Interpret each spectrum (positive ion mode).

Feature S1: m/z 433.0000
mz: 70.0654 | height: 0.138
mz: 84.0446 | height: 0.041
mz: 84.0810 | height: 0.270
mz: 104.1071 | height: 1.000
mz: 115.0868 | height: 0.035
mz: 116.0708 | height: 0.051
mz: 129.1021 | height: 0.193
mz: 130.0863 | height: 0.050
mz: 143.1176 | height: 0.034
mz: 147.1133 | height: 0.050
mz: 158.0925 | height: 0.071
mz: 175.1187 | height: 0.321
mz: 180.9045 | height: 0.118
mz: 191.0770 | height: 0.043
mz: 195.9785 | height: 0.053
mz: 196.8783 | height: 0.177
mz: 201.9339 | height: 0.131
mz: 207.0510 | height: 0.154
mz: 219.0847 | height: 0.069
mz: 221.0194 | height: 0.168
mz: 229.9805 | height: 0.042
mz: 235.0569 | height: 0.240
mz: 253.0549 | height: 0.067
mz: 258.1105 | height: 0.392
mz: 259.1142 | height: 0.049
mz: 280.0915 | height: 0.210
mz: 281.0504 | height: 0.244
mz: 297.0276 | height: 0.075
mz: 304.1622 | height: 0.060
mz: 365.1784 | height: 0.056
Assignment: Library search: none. No formula scored well. By mass alone: 158.0925 C6H12N3O2+, 130.0863 C6H12NO2+, 116.0708 C5H10NO2+, 104.1071 C5H14NO+, 84.0810 C5H10N+, 70.0654 C4H8N+. Elutes at 0.2 min.

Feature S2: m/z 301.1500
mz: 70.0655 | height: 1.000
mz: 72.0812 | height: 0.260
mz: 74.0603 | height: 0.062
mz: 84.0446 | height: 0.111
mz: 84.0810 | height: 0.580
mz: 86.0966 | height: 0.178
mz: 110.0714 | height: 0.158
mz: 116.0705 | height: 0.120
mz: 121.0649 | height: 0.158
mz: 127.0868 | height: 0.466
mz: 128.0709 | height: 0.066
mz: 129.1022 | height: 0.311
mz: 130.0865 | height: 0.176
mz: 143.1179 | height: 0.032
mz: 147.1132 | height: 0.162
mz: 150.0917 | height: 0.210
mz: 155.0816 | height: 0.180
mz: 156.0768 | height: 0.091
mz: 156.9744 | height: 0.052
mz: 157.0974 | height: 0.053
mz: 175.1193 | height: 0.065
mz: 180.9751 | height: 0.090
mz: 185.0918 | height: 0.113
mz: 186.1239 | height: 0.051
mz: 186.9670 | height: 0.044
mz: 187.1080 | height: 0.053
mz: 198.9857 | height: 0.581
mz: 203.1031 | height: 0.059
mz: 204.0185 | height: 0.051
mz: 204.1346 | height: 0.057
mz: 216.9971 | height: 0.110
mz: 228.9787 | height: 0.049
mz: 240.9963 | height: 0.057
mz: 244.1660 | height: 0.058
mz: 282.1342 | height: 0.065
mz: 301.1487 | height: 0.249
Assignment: Best ion formula, uncertain: C12H21N4O5+. Another ion of the same compound would help confirm this. Confidence 0.50. Elutes at 0.3 min.
Annotated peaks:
  301.1487 precursor
  204.1346 C8H18N3O3+
  203.1031 C8H15N2O4+
  187.1080 C8H15N2O3+
  186.1239 C8H16N3O2+
  185.0918 C8H13N2O3+
  175.1193 C6H15N4O2+
  157.0974 C7H13N2O2+
  156.0768 C6H10N3O2+
  155.0816 C7H11N2O2+
  150.0917 C9H12NO+
  147.1132 C6H15N2O2+
  130.0865 C6H12NO2+
  128.0709 C6H10NO2+
  127.0868 C6H11N2O+
  121.0649 C8H9O+
  116.0705 C5H10NO2+
  110.0714 C5H8N3+
  86.0966 C5H12N+
  84.0810 C5H10N+
  84.0446 C4H6NO+
  74.0603 C3H8NO+
  72.0812 C4H10N+
  70.0655 C4H8N+

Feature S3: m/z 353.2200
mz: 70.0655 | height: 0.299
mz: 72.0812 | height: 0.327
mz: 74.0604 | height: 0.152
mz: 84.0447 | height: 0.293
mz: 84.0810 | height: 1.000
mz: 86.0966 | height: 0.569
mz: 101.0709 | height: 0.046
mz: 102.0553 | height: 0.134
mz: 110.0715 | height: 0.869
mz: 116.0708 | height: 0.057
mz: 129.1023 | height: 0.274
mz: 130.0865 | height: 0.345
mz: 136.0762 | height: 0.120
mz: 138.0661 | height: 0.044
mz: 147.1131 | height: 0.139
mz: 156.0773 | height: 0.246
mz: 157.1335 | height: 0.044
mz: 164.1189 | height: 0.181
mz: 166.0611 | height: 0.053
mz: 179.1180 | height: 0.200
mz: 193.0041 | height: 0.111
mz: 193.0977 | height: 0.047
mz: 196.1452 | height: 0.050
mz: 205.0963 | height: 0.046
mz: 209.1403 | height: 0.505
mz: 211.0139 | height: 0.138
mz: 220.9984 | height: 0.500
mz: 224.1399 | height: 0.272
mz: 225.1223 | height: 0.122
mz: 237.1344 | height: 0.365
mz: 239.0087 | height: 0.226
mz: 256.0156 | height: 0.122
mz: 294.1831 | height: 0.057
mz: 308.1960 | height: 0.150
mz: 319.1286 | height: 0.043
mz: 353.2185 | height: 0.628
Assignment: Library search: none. No formula scored well. By mass alone: 147.1131 C6H15N2O2+, 136.0762 C8H10NO+, 130.0865 C6H12NO2+, 116.0708 C5H10NO2+, 110.0715 C5H8N3+, 102.0553 C4H8NO2+, 86.0966 C5H12N+, 84.0810 C5H10N+, 84.0447 C4H6NO+, 74.0604 C3H8NO+, 72.0812 C4H10N+, 70.0655 C4H8N+. Elutes at 0.3 min.

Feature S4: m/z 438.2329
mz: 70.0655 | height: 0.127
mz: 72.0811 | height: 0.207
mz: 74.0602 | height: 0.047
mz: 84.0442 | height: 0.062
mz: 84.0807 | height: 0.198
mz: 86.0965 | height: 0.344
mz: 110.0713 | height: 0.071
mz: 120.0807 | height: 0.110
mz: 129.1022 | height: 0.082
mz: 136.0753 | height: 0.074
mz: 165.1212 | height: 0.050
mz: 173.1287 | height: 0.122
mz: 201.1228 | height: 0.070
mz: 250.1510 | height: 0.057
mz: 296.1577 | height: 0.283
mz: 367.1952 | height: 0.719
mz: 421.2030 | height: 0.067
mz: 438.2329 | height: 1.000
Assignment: Best ion formula, uncertain: C18H33N5NaO6+. A better scan would help confirm this. Confidence 0.73. Elutes at 0.7 min.
Annotated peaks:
  438.2329 precursor
  367.1952 C15H28N4NaO5+
  250.1510 C8H20N5O4+
  201.1228 C9H17N2O3+
  173.1287 C8H17N2O2+
  136.0753 C8H10NO+
  120.0807 C8H10N+
  110.0713 C5H8N3+
  86.0965 C5H12N+
  84.0807 C5H10N+
  84.0442 C4H6NO+
  74.0602 C3H8NO+
  72.0811 C4H10N+
  70.0655 C4H8N+

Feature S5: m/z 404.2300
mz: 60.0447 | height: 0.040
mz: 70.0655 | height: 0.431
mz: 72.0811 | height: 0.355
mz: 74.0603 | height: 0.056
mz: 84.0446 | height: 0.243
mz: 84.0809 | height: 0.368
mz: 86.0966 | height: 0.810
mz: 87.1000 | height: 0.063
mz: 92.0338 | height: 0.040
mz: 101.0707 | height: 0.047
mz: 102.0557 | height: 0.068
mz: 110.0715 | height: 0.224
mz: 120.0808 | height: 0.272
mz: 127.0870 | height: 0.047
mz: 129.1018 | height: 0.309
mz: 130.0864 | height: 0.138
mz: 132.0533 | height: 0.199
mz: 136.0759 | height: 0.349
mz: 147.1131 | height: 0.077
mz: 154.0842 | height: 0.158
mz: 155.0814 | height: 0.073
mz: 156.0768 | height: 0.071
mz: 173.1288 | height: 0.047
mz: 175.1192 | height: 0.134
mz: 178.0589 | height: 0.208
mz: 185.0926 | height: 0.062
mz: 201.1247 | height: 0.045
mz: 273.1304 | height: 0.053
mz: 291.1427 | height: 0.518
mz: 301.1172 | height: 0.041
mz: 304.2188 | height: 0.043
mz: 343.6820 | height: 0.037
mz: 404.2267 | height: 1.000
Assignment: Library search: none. No formula scored well. By mass alone: 173.1288 C8H17N2O2+, 156.0768 C6H10N3O2+, 155.0814 C7H11N2O2+, 147.1131 C6H15N2O2+, 136.0759 C8H10NO+, 130.0864 C6H12NO2+, 127.0870 C6H11N2O+, 120.0808 C8H10N+, 110.0715 C5H8N3+, 102.0557 C4H8NO2+, 101.0707 C4H9N2O+, 86.0966 C5H12N+, 84.0809 C5H10N+, 84.0446 C4H6NO+, 74.0603 C3H8NO+, 72.0811 C4H10N+, 70.0655 C4H8N+. Elutes at 2.0 min.

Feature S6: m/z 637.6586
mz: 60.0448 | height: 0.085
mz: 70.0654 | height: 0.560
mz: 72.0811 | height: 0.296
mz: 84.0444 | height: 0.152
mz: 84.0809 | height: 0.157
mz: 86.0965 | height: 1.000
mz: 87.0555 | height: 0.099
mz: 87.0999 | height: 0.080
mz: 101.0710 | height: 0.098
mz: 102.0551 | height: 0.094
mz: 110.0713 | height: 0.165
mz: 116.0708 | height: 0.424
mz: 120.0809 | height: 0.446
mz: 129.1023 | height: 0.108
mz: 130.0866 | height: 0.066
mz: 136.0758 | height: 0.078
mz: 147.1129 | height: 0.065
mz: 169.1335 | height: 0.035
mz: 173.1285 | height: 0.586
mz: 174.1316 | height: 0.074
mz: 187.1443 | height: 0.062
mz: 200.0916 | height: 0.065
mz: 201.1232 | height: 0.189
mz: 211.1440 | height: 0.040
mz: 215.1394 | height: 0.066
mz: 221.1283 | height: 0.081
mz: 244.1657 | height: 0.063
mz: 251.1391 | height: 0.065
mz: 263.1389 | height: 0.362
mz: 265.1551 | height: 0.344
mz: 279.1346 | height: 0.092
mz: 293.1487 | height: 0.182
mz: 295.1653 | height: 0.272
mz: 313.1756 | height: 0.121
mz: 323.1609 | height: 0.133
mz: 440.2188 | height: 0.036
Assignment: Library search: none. No formula scored well. By mass alone: 173.1285 C8H17N2O2+, 147.1129 C6H15N2O2+, 136.0758 C8H10NO+, 130.0866 C6H12NO2+, 120.0809 C8H10N+, 116.0708 C5H10NO2+, 110.0713 C5H8N3+, 102.0551 C4H8NO2+, 101.0710 C4H9N2O+, 87.0555 C3H7N2O+, 86.0965 C5H12N+, 84.0809 C5H10N+, 84.0444 C4H6NO+, 72.0811 C4H10N+, 70.0654 C4H8N+, 60.0448 C2H6NO+. Elutes at 2.9 min.

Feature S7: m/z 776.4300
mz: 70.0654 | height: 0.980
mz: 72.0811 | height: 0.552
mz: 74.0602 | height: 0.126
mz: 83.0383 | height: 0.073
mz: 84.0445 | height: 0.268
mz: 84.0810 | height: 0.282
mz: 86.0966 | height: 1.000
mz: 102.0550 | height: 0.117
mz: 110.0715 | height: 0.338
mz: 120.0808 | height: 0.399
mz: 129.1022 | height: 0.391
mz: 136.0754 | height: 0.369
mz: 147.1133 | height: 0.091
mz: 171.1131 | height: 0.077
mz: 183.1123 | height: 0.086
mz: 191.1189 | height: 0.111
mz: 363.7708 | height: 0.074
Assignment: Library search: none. No formula scored well. By mass alone: 171.1131 C8H15N2O2+, 147.1133 C6H15N2O2+, 120.0808 C8H10N+, 110.0715 C5H8N3+, 102.0550 C4H8NO2+, 86.0966 C5H12N+, 84.0810 C5H10N+, 84.0445 C4H6NO+, 74.0602 C3H8NO+, 72.0811 C4H10N+, 70.0654 C4H8N+. Elutes at 3.0 min.

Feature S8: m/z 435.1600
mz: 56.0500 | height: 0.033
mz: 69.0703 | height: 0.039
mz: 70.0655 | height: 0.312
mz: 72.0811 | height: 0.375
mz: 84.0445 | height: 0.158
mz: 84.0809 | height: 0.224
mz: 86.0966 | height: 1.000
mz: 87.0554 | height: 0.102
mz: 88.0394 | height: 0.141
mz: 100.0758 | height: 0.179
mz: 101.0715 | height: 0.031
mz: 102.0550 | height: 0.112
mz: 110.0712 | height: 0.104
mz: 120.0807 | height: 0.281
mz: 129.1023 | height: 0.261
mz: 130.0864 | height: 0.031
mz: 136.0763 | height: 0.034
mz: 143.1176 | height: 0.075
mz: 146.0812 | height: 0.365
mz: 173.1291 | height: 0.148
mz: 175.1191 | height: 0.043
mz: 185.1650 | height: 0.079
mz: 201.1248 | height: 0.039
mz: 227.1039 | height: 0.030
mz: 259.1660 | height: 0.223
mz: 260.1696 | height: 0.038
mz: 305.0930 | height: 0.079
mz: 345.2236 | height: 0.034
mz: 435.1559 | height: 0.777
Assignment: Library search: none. Formula candidates: C17H27N2O11+ 0.73. Top candidate: [M+H]+ of C17H26N2O11. Assuming C17H27N2O11+: peaks explained: 259.1660 C12H23N2O4+, 185.1650 C10H21N2O+, 173.1291 C8H17N2O2+, 146.0812 C6H12NO3+, 143.1176 C7H15N2O+, 120.0807 C8H10N+, 102.0550 C4H8NO2+, 100.0758 C5H10NO+, 88.0394 C3H6NO2+, 87.0554 C3H7N2O+, 86.0966 C5H12N+, 84.0809 C5H10N+, 84.0445 C4H6NO+, 72.0811 C4H10N+, 70.0655 C4H8N+. Elutes at 3.2 min.

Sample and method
Sample origin: Mus musculus
MS platform: Q Exactive
Method: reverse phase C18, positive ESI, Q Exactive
Extract: methanol-water (1:1)
Study: ABX 3D Mouse Plates 1-16
